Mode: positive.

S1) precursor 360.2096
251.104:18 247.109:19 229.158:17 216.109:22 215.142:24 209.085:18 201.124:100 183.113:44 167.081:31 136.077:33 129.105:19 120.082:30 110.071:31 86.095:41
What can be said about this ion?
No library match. No confident formula. Small ions: 110.071 C5H8N3+. Often a marker: 110.071 (histidine immonium); isomers are possible. Observed at 2.8 min.

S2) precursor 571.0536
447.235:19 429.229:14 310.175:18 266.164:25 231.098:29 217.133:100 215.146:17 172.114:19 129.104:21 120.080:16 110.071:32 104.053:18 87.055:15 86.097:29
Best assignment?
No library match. No confident formula. Small ions: 120.080 C8H10N+, 110.071 C5H8N3+, 87.055 C3H7N2O+, 86.097 C5H12N+. Often a marker: 120.080 (phenylalanine immonium), 110.071 (histidine immonium); isomers are possible. Observed at 5.0 min.

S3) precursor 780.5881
695.188:7 641.583:10[C43H77O3+] 639.565:9 633.867:12 633.352:13 392.290:12[C20H43NO4P+] 390.311:10[C21H45NO3P+] 389.304:38[C25H41O3+] 387.288:19[C25H39O3+] 361.274:28[C23H37O3+] 337.273:10[C21H37O3+] 264.263:12 184.073:100 138.054:7[C7H8NO2+]
Annotation?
Best ion formula, uncertain: C45H83NO7P+. Class: Glycerophospholipids. (p = 0.89). Observed at 13.4 min.

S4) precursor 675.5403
495.332:5 381.067:5 340.288:6 339.288:18[C21H39O3+] 313.276:4 291.139:5 264.262:5 204.098:5 185.074:5 184.073:100 181.082:4 162.080:12 110.071:6 86.095:4[C5H12N+]
Best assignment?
Likely the lipid SM 32:1;O2 (C37H75N2O6P, [M+H]+). (p = 0.75). Observed at 6.6 min.

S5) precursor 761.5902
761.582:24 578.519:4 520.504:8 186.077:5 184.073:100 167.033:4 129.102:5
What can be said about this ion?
Best ion formula, uncertain: C42H83NO8P+. What was isolated is the M+1 isotope of that ion. (p = 0.56). Observed at 5.9 min.

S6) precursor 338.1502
338.149:48[precursor] 299.216:100 296.142:37 235.124:39[C13H16FN2O+] 214.130:42 209.110:43 197.105:71 195.093:84[C10H12FN2O+] 191.097:49[C11H12FN2+] 169.108:67 165.082:36[C9H10FN2+] 163.067:49[C9H8FN2+] 149.058:50[C7H7N3O+•] 148.055:72[C9H7FN+]
Best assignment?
Likely formula C16H20FN3O4 ([M+H]+, ion C16H21FN3O4+). This scan alone may not settle the call. (p = 0.90). Observed at 3.9 min.

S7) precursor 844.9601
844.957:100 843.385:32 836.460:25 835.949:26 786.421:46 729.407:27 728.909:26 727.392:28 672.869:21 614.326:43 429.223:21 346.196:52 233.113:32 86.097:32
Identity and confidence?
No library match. No confident formula. Small ions: 86.097 C5H12N+. Often a marker: 86.097 (leucine or isoleucine immonium); isomers are possible. Observed at 5.1 min.

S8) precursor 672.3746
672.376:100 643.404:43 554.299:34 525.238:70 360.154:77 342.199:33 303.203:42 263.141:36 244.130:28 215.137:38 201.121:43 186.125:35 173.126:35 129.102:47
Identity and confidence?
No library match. No confident formula. Small ions: 129.102 C6H13N2O+. Observed at 4.6 min.

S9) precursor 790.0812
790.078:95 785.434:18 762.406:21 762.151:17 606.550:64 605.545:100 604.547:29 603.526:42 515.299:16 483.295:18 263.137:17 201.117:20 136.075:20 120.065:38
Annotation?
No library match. No confident formula. Small ions: 136.075 C8H10NO+, 120.065 C4H10NO3+. Often a marker: 136.075 (tyrosine immonium); isomers are possible. Observed at 5.1 min.

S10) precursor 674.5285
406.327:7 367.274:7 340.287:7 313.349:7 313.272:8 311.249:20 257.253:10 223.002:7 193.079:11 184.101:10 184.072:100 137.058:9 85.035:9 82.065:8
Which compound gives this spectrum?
Best ion formula, uncertain: C37H74N2O6P+. What was isolated is the M+1 isotope of that ion. (p = 0.52). Observed at 9.3 min.

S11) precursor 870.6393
870.632:18[precursor] 868.705:6 815.589:10[C49H84O7P+ loss of C3H5N] 812.565:6 811.549:17 810.543:5 809.562:5 687.567:5 670.614:4[C44H80NO3+] 185.074:10 184.073:100 86.098:6
What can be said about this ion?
Best ion formula, uncertain: C52H89NO7P+. This scan alone may not settle the call. (p = 0.64). Observed at 10.2 min.

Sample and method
Species: Homo sapiens
Instrument: maXis
Preparation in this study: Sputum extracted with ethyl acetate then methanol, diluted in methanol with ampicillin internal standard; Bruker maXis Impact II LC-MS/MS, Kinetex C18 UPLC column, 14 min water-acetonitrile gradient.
Material: sputum
Clinical group: cystic fibrosis
Method: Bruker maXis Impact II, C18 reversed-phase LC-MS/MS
Extract: ethyl acetate and methanol
Dataset: Longitudinal CF Sputum Samples
